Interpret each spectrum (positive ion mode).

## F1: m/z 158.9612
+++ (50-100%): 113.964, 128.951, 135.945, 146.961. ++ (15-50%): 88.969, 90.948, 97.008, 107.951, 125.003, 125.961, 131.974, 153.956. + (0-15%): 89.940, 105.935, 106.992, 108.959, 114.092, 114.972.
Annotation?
Reads as inorganic or metal-containing ion. Retention time: 76 s.

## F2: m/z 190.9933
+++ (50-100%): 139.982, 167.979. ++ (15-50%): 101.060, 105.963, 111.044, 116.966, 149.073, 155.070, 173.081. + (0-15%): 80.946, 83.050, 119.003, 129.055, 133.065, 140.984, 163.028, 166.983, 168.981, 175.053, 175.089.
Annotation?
Reads as inorganic or metal-containing ion. This scan alone may not settle the call. Retention time: 76 s.

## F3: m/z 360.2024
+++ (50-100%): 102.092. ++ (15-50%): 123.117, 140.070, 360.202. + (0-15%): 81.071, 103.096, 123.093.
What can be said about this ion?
Ion C17H30NO7+, likely [M+H]+ of C17H29NO7; structure open. Retention time: 79 s.
Chance of each structure for C17H29NO7 [M+H]+: CC1(C)CC(OC(=O)CC(CC(=O)O)C(=O)O)CC(C)(C)N1CCO (in silico), p=0.13; not listed, p=0.87
Peak formulas, by exact mass: 81.071: C6H9+; 102.092: C5H12NO+; 123.117: C9H15+; 140.070: C7H10NO2+; 360.202: C17H30NO7+ (precursor)

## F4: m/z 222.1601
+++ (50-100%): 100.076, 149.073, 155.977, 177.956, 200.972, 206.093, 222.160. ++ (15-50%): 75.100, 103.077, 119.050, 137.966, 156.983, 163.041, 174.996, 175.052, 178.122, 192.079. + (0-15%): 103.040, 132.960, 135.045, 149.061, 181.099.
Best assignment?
Ion C12H20N3O+, likely [M+H]+ of C12H19N3O; structure open. Some main peaks are unassigned, so the spectrum may be mixed. Retention time: 83 s.

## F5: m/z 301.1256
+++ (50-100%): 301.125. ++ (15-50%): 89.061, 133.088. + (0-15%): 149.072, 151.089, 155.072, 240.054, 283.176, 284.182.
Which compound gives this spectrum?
Ion C13H18N4NaO3+, likely [M+Na]+ of C13H18N4O3; structure open. Another ion of the same compound would help confirm this. Retention time: 84 s.
Peak formulas, by exact mass: 149.072: C8H9N2O+; 151.089: C8H11N2O+; 301.125: C13H18N4NaO3+ (precursor)

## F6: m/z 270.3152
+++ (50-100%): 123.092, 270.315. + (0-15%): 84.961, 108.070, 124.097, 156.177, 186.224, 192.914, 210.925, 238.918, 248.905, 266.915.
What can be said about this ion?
Best ion formula, uncertain: C18H40N+. This scan alone may not settle the call. Retention time: 85 s.

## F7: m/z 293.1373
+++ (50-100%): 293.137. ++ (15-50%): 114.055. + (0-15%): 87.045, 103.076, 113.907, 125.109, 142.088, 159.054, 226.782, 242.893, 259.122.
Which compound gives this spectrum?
Ion C15H18N4NaO+, likely [M+Na]+ of C15H18N4O; structure open. Another ion of the same compound would help confirm this. Retention time: 90 s.
Peak formulas, by exact mass: 125.109: C7H13N2+; 293.137: C15H18N4NaO+ (precursor)

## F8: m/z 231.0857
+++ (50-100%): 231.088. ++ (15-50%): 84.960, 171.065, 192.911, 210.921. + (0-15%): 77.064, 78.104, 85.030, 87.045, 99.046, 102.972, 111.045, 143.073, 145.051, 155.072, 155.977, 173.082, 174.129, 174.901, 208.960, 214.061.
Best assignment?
Mass differences fit NH3 to 214.061, C2H4O2 to 171.065. By mass alone: 99.046 C5H7O2+, 87.045 C4H7O2+, 85.030 C4H5O2+. Retention time: 90 s.

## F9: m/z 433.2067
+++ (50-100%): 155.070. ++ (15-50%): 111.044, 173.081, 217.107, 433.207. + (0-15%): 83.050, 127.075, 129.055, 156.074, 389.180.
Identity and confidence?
Tentatively 1,4,7,14,17,20-hexaoxacyclohexacosane-8,13,21,26-tetrone, O=C1CCCCC(=O)OCCOCCOC(=O)CCCCC(=O)OCCOCCO1 (C20H32O10, [M+H]+). Retention time: 91 s.
Chance of each structure for C20H32O10 [M+H]+: 1,4,7,14,17,20-hexaoxacyclohexacosane-8,13,21,26-tetrone, O=C1CCCCC(=O)OCCOCCOC(=O)CCCCC(=O)OCCOCCO1, p=0.67; not listed, p=0.33
Peak formulas, by exact mass: 83.050: C5H7O+; 111.044: C6H7O2+; 127.075: C7H11O2+; 129.055: C6H9O3+; 217.107: C10H17O5+; 389.180: C18H29O9+; 433.207: C20H33O10+ (precursor)

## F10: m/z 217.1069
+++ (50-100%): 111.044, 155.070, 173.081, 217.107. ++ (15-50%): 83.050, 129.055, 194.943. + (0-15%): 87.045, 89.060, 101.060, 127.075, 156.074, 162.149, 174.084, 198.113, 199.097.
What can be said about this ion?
Best ion formula, uncertain: C10H17O5+. Retention time: 91 s.
Peak formulas, by exact mass: 83.050: C5H7O+; 87.045: C4H7O2+; 89.060: C4H9O2+; 101.060: C5H9O2+; 111.044: C6H7O2+; 127.075: C7H11O2+; 129.055: C6H9O3+; 199.097: C10H15O4+; 217.107: C10H17O5+ (precursor)

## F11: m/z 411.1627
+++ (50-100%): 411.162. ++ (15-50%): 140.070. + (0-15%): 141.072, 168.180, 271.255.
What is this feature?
Composition C18H28NaO9+; not identified further. Another ion of the same compound would help confirm this. Retention time: 92 s.

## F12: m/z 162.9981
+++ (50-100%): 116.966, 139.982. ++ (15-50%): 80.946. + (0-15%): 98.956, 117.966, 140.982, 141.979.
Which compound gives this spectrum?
Reads as inorganic or metal-containing ion. Retention time: 93 s.

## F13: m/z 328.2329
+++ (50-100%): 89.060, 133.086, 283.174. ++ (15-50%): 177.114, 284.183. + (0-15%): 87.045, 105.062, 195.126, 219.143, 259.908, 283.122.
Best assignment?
Tentatively CCOCCOCCOCCOCCOCCOCCO (C14H30O7, [M+NH4]+). Retention time: 95 s.
Chance of each structure for C14H30O7 [M+NH4]+: CCOCCOCCOCCOCCOCCOCCO, p=0.62; not listed, p=0.38
Peak formulas, by exact mass: 87.045: C4H7O2+; 89.060: C4H9O2+; 177.114: C8H17O4+; 283.174: C12H27O7+

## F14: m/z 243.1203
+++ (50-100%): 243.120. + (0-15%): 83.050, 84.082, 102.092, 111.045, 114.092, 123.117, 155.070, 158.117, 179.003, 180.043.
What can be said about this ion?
Composition C10H20NaO5+; not identified further. Another ion of the same compound would help confirm this. Retention time: 96 s.

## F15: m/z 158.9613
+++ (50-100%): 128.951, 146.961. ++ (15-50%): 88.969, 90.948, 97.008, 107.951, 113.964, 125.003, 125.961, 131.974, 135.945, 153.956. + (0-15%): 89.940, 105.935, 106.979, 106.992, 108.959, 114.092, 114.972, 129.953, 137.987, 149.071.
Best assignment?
Reads as inorganic or metal-containing ion. Retention time: 96 s.

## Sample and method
Organism: Homo sapiens
Acquired on: Q Exactive
Preparation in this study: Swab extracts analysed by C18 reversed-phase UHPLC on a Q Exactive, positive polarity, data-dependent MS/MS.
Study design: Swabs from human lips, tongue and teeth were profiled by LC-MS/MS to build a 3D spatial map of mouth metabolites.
Method: C18 RP-UHPLC, Q Exactive, positive mode
Material: mouth swab
Data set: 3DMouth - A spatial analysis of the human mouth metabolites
